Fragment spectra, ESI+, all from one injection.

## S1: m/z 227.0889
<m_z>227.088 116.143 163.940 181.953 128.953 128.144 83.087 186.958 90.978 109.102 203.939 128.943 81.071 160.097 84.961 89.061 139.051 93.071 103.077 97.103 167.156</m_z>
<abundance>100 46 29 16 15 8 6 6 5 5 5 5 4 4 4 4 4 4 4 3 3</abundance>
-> Reads as inorganic or metal-containing ion. A better scan would help confirm this. (p = 0.77). RT 2.7 min.

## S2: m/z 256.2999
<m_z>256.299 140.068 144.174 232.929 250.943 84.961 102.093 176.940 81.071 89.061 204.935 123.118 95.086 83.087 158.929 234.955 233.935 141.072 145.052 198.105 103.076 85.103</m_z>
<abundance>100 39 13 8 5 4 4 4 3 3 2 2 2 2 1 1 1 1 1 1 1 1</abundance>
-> Tentative composition C17H38N+. The call may need more than this one scan. RT 2.8 min.

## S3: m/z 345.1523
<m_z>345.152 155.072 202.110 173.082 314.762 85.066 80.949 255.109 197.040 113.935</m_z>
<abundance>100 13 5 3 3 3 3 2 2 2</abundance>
<label>"precursor" "C8H11O3+" "" "C8H13O4+" "" "C5H9O+" "" "C9H19O8+" "" ""</label>
-> Tentative composition C16H25O8+. The call may need more than this one scan. (p = 0.52). RT 2.9 min.

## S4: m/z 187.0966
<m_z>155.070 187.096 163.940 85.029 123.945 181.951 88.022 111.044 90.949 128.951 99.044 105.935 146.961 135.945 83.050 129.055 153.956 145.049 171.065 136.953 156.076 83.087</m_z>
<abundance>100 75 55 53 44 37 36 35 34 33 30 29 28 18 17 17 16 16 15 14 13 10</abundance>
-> Tentative composition C9H15O4+. RT 2.8 min.

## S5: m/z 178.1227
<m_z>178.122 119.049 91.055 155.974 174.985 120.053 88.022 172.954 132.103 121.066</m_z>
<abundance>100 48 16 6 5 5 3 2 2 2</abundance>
<label>"precursor" "C8H7O+" "C7H7+" "" "" "" "" "" "" "C8H9O+"</label>
-> The ion is C11H16NO+. A better scan would help confirm this. (p = 0.98). RT 2.9 min.

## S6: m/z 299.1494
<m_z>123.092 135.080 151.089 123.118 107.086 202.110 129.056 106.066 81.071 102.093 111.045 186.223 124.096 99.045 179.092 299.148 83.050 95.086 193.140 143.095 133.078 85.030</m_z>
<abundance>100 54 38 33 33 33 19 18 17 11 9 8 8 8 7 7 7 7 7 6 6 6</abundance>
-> Tentative composition C13H24NaO6+. Another ion of the same compound would help confirm this. RT 2.7 min.

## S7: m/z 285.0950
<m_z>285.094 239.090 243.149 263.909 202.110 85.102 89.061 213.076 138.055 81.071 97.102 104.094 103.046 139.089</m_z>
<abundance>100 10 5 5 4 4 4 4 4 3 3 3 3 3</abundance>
<label>"precursor" "C10H16NaO5+" "" "" "" "C6H13+" "C4H9O2+" "" "" "C6H9+" "C7H13+" "" "" ""</label>
-> Tentative composition C11H18NaO7+. Another ion of the same compound would help confirm this. (p = 0.87). RT 2.9 min.

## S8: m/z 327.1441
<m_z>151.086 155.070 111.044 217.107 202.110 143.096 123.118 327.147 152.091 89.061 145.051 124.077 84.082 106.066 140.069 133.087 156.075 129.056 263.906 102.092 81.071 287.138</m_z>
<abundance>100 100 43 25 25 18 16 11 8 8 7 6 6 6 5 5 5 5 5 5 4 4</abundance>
<label>"" "" "C6H7O2+" "" "" "" "C9H15+" "" "" "C4H9O2+" "C6H9O4+" "" "" "" "" "C6H13O3+" "" "C6H9O3+" "" "" "" ""</label>
-> Tentative composition C14H24NaO7+. Another ion of the same compound would help confirm this. (p = 0.71). RT 2.8 min.

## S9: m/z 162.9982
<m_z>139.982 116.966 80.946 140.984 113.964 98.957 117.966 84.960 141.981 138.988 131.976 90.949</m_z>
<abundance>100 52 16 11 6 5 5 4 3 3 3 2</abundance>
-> Reads as inorganic or metal-containing ion. (p = 0.80). RT 2.8 min.

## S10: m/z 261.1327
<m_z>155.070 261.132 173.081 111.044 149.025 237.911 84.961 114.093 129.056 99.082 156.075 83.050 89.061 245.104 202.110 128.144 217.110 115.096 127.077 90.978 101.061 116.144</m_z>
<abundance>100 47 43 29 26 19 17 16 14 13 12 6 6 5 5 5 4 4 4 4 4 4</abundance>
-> Reads as magnesium adduct ion (MgC12H19N3O2+). (p = 0.65). RT 2.8 min.

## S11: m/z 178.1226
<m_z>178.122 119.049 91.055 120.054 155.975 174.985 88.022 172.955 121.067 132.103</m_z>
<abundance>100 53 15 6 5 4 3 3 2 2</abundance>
<label>"precursor" "C8H7O+" "C7H7+" "" "" "" "" "" "C8H9O+" ""</label>
-> The ion is C11H16NO+. A better scan would help confirm this. (p = 0.98). RT 2.7 min.

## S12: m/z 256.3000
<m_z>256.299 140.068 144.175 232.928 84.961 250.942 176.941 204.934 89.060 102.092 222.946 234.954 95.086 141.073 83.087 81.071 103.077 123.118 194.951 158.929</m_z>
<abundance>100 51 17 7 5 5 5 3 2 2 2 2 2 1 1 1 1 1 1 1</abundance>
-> Tentative composition C17H38N+. The call may need more than this one scan. RT 2.9 min.

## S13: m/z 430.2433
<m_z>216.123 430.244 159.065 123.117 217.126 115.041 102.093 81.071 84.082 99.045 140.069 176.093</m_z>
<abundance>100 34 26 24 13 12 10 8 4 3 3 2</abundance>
<label>"C10H18NO4+" "precursor" "C7H11O4+ (*CCOC(=O)CCC(=O)OC)" "C9H15+" "" "C5H7O3+ (*C(=O)CCC(=O)OC)" "C5H12NO+" "C6H9+" "" "" "" ""</label>
-> Likely COC(=O)CCC(=O)OCCN1C(C)(C)CC(OC(=O)CCC(=O)OC)CC1(C)C (C21H35NO8, [M+H]+). (p = 0.77). RT 2.8 min.
Structure candidates for C21H35NO8 [M+H]+, most likely first: 0.77 COC(=O)CCC(=O)OCCN1C(C)(C)CC(OC(=O)CCC(=O)OC)CC1(C)C | 0.23 something else

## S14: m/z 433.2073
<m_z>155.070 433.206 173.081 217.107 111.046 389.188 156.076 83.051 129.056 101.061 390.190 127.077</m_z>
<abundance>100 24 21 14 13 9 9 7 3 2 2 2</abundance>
<label>"C8H11O3+" "precursor" "C8H13O4+" "C10H17O5+" "C6H7O2+" "" "" "C5H7O+" "" "" "" ""</label>
-> [M+H]+ of C20H32O10; best candidate, uncertain: 1,4,7,14,17,20-hexaoxacyclohexacosane-8,13,21,26-tetrone, O=C1CCCCC(=O)OCCOCCOC(=O)CCCCC(=O)OCCOCCO1. (p = 0.66). RT 2.9 min.
Structure candidates for C20H32O10 [M+H]+, most likely first: 0.66 1,4,7,14,17,20-hexaoxacyclohexacosane-8,13,21,26-tetrone, O=C1CCCCC(=O)OCCOCCOC(=O)CCCCC(=O)OCCOCCO1 | 0.34 something else

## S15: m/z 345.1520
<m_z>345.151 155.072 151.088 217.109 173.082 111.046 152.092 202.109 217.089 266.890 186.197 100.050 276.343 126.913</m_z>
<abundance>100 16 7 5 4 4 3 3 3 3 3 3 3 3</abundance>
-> Tentative composition C14H26NaO8+. A better scan would help confirm this. RT 2.8 min.

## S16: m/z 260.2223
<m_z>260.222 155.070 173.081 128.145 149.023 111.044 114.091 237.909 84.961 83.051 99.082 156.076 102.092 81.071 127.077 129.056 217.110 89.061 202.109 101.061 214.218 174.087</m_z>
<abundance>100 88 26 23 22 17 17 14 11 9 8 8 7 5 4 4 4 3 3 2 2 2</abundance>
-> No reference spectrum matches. No formula scored well. Small ions: 128.145 C8H18N+. RT 2.9 min.

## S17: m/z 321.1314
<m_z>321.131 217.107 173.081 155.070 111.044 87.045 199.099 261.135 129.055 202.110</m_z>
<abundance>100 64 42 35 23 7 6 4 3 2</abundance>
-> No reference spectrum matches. Ranked ion formulas (unconfirmed): C17H21O6+ 0.22; C15H22NaO6+ 0.15. Small ions: 87.045 C4H7O2+. RT 2.8 min.

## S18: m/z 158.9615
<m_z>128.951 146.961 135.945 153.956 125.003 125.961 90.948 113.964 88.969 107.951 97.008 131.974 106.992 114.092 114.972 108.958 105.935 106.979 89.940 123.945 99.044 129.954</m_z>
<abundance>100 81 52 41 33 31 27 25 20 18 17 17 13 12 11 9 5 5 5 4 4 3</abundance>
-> Reads as inorganic or metal-containing ion. (p = 0.80). RT 2.9 min.

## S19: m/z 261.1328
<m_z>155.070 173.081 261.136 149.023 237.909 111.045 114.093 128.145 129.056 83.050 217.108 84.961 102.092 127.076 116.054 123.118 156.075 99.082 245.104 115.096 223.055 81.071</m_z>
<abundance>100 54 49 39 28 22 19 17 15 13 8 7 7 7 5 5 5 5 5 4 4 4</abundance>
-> Reads as magnesium adduct ion (MgC12H19N3O2+). (p = 0.65). RT 2.9 min.

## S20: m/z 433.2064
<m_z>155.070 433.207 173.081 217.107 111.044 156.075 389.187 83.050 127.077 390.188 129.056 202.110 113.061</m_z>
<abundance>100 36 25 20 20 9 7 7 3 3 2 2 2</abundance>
<label>"C8H11O3+" "precursor" "C8H13O4+" "C10H17O5+" "C6H7O2+" "" "" "C5H7O+" "" "" "" "" ""</label>
-> [M+H]+ of C20H32O10; best candidate, uncertain: 1,4,7,14,17,20-hexaoxacyclohexacosane-8,13,21,26-tetrone, O=C1CCCCC(=O)OCCOCCOC(=O)CCCCC(=O)OCCOCCO1. Class: Carboxylic acids and derivatives. (p = 0.66). RT 2.8 min.
Structure candidates for C20H32O10 [M+H]+, most likely first: 0.66 1,4,7,14,17,20-hexaoxacyclohexacosane-8,13,21,26-tetrone, O=C1CCCCC(=O)OCCOCCOC(=O)CCCCC(=O)OCCOCCO1 | 0.34 something else

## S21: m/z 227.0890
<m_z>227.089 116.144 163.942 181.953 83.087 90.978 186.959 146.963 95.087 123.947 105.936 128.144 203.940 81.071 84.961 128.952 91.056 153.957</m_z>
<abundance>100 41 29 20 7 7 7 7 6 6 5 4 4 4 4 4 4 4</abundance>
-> Reads as inorganic or metal-containing ion. A better scan would help confirm this. (p = 0.78). RT 2.8 min.

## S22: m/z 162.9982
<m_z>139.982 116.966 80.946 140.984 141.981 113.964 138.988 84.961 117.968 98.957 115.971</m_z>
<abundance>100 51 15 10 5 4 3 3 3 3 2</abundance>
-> Reads as inorganic or metal-containing ion. (p = 0.80). RT 2.7 min.

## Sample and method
Sample origin: Homo sapiens
Instrument: Q Exactive
Preparation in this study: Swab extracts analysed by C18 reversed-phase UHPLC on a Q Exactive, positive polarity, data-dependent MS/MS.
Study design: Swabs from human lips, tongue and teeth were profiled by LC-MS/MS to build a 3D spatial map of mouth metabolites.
Material: mouth swab
Method: C18 RP-UHPLC, Q Exactive, positive mode
Project: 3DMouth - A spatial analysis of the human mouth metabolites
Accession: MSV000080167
